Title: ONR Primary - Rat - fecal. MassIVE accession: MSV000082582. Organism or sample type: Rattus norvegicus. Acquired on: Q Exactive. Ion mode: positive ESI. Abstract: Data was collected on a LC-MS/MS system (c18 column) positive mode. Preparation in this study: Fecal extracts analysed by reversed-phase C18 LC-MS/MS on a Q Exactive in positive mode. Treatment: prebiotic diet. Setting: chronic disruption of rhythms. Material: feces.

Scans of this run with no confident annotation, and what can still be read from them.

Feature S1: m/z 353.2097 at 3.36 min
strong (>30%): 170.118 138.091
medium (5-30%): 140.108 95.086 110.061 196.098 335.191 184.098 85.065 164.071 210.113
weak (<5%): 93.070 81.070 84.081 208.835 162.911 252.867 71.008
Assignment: The ion is C21H30NaO3+. Another ion of the same compound would help confirm this. Much of the strong signal is not assigned to this ion.

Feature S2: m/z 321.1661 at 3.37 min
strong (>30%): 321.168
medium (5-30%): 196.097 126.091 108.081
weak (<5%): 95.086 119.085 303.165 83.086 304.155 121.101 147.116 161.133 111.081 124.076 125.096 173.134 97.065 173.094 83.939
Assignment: Low-mass fragments fit 161.133 C12H17+, 147.116 C11H15+, 124.076 C7H10NO+, 121.101 C9H13+, 119.085 C9H11+, 111.081 C7H11O+, 108.081 C7H10N+, 97.065 C6H9O+, 95.086 C7H11+, 83.086 C6H11+.

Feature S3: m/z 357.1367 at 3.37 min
strong (>30%): 229.159 [C16H21O+ (loss of CH4O5S)]
medium (5-30%): 211.149 [C16H19+ (loss of CH6O6S)] 357.137 [C17H25O6S+ (precursor)] 121.101 [C9H13+] 275.164 [C17H23O3+ (loss of H2O3S)] 171.117 [C13H15+ (loss of C4H10O6S)] 173.096 [C12H13O+ (loss of C5H12O5S)] 257.154 [C17H21O2+ (loss of H4O4S)] 126.091 167.107 [C10H15O2+ (loss of C7H10O4S)] 230.162 95.086 [C7H11+] 147.081 [C10H11O+] 213.164 [C16H21+ (loss of CH4O6S)] 97.065 [C6H9O+] 139.112 [C9H15O+] 119.086 [C9H11+] 123.081 [C8H11O+] 81.070 [C6H9+] 276.171 133.102 [C10H13+] 311.130
Assignment: Likely formula C17H24O6S ([M+H]+, ion C17H25O6S+).

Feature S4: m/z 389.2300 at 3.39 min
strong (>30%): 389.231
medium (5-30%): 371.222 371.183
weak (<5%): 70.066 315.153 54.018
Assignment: The ion is C21H34NaO5+. A better scan would help confirm this.

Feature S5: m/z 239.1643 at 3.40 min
strong (>30%): 180.139 221.154 [C14H21O2+ (loss of H2O)] 119.086 [C9H11+ (loss of C5H12O3)] 133.102 [C10H13+ (loss of C4H10O3)] 175.149 [C13H19+ (loss of CH2O2 + H2O)] 69.071 [C5H9+ (loss of C9H14O3)] 95.086 [C7H11+ (loss of C7H12O3)]
medium (5-30%): 67.055 [C5H7+ (loss of C9H16O3)] 87.045 [C4H7O2+ (loss of C10H16O)] 239.165 [C14H23O3+ (precursor)] 222.161 [C14H22O2+•] 91.055 [C7H7+ (loss of C7H16O3)] 177.128 [C12H17O+ (loss of C2H6O2)] 137.097 [C9H13O+ (loss of C5H10O2)] 109.102 [C8H13+ (loss of C6H10O3)] 105.071 [C8H9+ (loss of C6H14O3)] 107.050 [C7H7O+ (loss of C7H16O2)] 81.070 [C6H9+ (loss of C8H14O3)] 123.081 [C8H11O+ (loss of C6H12O2)] 193.160 [C13H21O+ (loss of CH2O2)] 93.070 [C7H9+ (loss of C7H14O3)] 113.060 [C6H9O2+ (loss of C8H14O)]
Assignment: The ion is C14H23O3+.

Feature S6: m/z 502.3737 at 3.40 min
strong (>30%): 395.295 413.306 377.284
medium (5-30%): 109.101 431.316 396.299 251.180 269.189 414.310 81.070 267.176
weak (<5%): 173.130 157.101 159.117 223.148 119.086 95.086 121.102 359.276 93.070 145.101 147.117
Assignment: Likely formula C27H48O7 ([M+NH4]+, ion C27H52NO7+). Much of the strong signal is not assigned to this ion.

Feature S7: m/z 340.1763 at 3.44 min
strong (>30%): 126.092 [C7H12NO+] 83.086 [C6H11+]
medium (5-30%): 55.055 [C4H7+] 164.071 [C9H10NO2+ (loss of C8H16O4)] 340.177 [C17H26NO6+ (precursor)] 182.082 [C9H12NO3+ (loss of C8H14O3)]
weak (<5%): 165.075 212.130 127.095
Assignment: Tentative composition C17H26NO6+. A better scan would help confirm this.

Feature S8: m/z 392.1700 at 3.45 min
strong (>30%): 247.170 [C16H23O2+ (loss of C4H3NO5)] 251.180 [C19H23+ (loss of CH3NO7)] 357.137 310.215 328.226 374.234 145.102 [C11H13+] 229.159 [C16H21O+ (loss of C4H5NO6)] 86.097 [C5H12N+] 119.085 [C9H11+] 253.195 373.199
medium (5-30%): 100.039 [C4H6NO2+] 171.117 [C13H15+] 356.223 314.212 268.206 286.216 227.179 [C17H23+ (loss of C3H3NO7)] 269.191 147.117 [C11H15+] 275.164 [C17H23O3+ (loss of C3H3NO4)]
Assignment: Tentative composition C20H26NO7+. A better scan would help confirm this.

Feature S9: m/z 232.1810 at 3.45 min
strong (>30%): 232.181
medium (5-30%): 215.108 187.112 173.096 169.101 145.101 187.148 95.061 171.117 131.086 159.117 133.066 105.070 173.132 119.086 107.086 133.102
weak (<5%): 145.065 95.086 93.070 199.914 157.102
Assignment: Tentative composition C14H22N3+. A better scan would help confirm this.

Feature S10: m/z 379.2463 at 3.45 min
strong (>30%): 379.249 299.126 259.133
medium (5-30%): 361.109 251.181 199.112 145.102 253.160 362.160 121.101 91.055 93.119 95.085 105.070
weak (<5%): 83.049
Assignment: Tentative composition C22H35O5+. This spectrum alone may not be enough to confirm it.

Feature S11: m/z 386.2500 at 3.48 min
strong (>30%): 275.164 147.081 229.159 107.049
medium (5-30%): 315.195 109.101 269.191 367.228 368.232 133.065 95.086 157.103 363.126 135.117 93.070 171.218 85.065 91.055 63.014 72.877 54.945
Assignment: Low-mass fragments fit 135.117 C10H15+, 109.101 C8H13+, 107.049 C7H7O+, 95.086 C7H11+, 93.070 C7H9+, 91.055 C7H7+, 85.065 C5H9O+.

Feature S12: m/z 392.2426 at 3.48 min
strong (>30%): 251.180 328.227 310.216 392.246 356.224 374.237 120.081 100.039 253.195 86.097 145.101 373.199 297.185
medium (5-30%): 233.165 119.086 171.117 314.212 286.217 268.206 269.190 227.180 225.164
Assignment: Losses from the precursor: CH2O2 + H2O to 328.227. Ranked ion formulas (unconfirmed): C22H34NO5+ 0.86. Top candidate: [M+H]+ of C22H33NO5. Assuming C22H34NO5+: main product ions: 356.224 C22H30NO3+, 328.227 C21H30NO2+, 314.212 C20H28NO2+, 310.216 C21H28NO+, 297.185 C20H25O2+, 286.217 C19H28NO+, 269.190 C19H25O+, 268.206 C19H26N+, 253.195 C19H25+, 251.180 C19H23+, 227.180 C17H23+, 225.164 C17H21+, 171.117 C13H15+, 145.101 C11H13+, 120.081 C8H10N+, 119.086 C9H11+, 100.039 C4H6NO2+, 86.097 C5H12N+.

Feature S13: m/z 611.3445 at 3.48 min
strong (>30%): 345.182 [C19H25N2O4+] 470.267 [C26H36N3O5+ (loss of C7H11NO2)] 611.346 [C33H47N4O7+ (precursor)]
medium (5-30%): 166.086 [C9H12NO2+] 486.263 [C31H36NO4+ (loss of C2H11N3O3)] 180.102 [C10H14NO2+] 453.189 98.060 [C5H8NO+] 346.183 178.087 [C10H12NO2+] 142.086 [C7H12NO2+] 471.268
weak (<5%): 266.327 225.853 276.281
Assignment: Likely formula C33H46N4O7 ([M+H]+, ion C33H47N4O7+). Likely class: Tetrapyrroles and derivatives.
Ranked candidates for C33H46N4O7 [M+H]+: 0.09 CCC1C(C=C2NC(Cc3[nH]c(CC4NC(=O)C(C(C)O)=C4C)c(C)c3CCC(=O)O)=C(CCC(=O)O)C2C)NC(=O)C1C; 0.07 CCC1C(CC2=NC(Cc3[nH]c(CC4NC(=O)C(CCO)=C4C)c(C)c3CCC(=O)O)C(CCC(=O)O)=C2C)NC(=O)C1C (in silico); 0.04 CCC1=C(C)C(Cc2[nH]c(Cc3[nH]c(CC4NC(=O)C(C)C4CCO)c(C)c3CCC(=O)O)c(CCC(=O)O)c2C)NC1=O (in silico); 0.80 other

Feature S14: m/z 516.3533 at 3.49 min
strong (>30%): 427.284 [C27H39O4+ (loss of H11NO4)] 409.274 445.296 [C27H41O5+ (loss of H9NO3)]
medium (5-30%): 428.288 363.270 251.180 [C19H23+] 381.284 [C19H41O7+ (loss of C8H9NO)] 113.097 [C7H13O+] 410.278 155.085 [C12H11+] 108.048 86.096 397.819
weak (<5%): 64.937
Assignment: Likely formula C27H46O8 ([M+NH4]+, ion C27H50NO8+). Likely class: Steroids and steroid derivatives.

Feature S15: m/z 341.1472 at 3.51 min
strong (>30%): 341.148 [C17H22N2NaO4+ (precursor)] 126.092 [C7H12NO+] 217.071 [C10H12NNaO3+•]
medium (5-30%): 83.086 [C6H11+] 55.055 [C4H7+] 212.128 [C11H18NO3+ (loss of C6H4NNaO)] 127.095
weak (<5%): 280.191 147.066 313.153 93.070 218.075 295.141 145.101 81.070 84.089 223.150
Assignment: Tentative composition C17H22N2NaO4+. A better scan would help confirm this.

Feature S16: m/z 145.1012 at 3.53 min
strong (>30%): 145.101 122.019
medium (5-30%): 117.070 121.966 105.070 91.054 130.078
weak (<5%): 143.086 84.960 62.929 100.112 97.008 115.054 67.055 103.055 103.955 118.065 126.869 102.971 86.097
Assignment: The ion is C11H13+.

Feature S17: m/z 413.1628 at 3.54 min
strong (>30%): 315.196 [C20H27O3+ (loss of H2O4S)]
medium (5-30%): 251.181 [C19H23+ (loss of CH6O7S)] 269.190 [C19H25O+ (loss of CH4O6S)] 395.153 [C20H27O6S+ (loss of H2O)] 413.163 [C20H29O7S+ (precursor)] 109.101 [C8H13+] 395.297 93.070 [C7H9+] 161.097 [C11H13O+] 267.174 [C19H23O+ (loss of CH6O6S)] 81.070 [C6H9+] 131.086 [C10H11+] 145.101 [C11H13+] 316.199 223.149 [C17H19+ (loss of C3H10O7S)] 373.199
weak (<5%): 211.149 [C16H19+] 177.055 [C10H9O3+] 199.148 [C15H19+] 95.086 [C7H11+] 209.132 [C16H17+] 121.102 [C9H13+]
Assignment: Tentative composition C20H29O7S+.

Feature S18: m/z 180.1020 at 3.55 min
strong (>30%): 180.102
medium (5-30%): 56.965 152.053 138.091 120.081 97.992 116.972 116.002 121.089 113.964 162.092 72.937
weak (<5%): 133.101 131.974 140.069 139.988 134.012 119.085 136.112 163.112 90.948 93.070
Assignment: Tentative composition C10H14NO2+.

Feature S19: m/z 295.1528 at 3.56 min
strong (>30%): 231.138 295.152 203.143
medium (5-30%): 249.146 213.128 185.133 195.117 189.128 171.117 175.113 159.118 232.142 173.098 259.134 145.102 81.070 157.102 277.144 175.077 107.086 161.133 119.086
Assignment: Losses from the precursor: CH2O2 + H2O to 231.138. Ranked ion formulas (unconfirmed): C16H23O5+ 0.70. Top candidate: [M+H]+ of C16H22O5. Assuming C16H23O5+: fragments: 277.144 C16H21O4+, 259.134 C16H19O3+, 231.138 C15H19O2+, 213.128 C15H17O+, 203.143 C14H19O+, 195.117 C15H15+, 189.128 C13H17O+, 185.133 C14H17+, 175.113 C12H15O+, 171.117 C13H15+, 161.133 C12H17+, 159.118 C12H15+, 157.102 C12H13+, 145.102 C11H13+, 119.086 C9H11+, 107.086 C8H11+, 81.070 C6H9+.

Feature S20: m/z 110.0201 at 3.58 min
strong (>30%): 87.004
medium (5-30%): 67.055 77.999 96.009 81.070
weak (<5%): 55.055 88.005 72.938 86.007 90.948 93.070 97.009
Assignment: No annotation.

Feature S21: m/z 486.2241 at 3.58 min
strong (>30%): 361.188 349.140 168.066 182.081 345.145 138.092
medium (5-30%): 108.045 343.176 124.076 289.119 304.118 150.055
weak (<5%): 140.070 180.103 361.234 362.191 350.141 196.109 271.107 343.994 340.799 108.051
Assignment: Low-mass fragments fit 168.066 C8H10NO3+, 138.092 C8H12NO+, 124.076 C7H10NO+, 108.045 C6H6NO+.

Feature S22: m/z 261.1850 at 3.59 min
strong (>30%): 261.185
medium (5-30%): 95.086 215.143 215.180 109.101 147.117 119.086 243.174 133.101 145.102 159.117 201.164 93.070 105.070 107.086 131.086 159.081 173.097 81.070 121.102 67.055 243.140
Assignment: Losses from the precursor: H2O to 243.174, CH2O2 to 215.180, C2H6O to 215.143, C2H4O2 to 201.164. Low-mass fragments fit 159.117 C12H15+, 147.117 C11H15+, 145.102 C11H13+, 133.101 C10H13+, 131.086 C10H11+, 121.102 C9H13+, 119.086 C9H11+, 109.101 C8H13+, 107.086 C8H11+, 105.070 C8H9+, 95.086 C7H11+, 93.070 C7H9+, 81.070 C6H9+, 67.055 C5H7+.
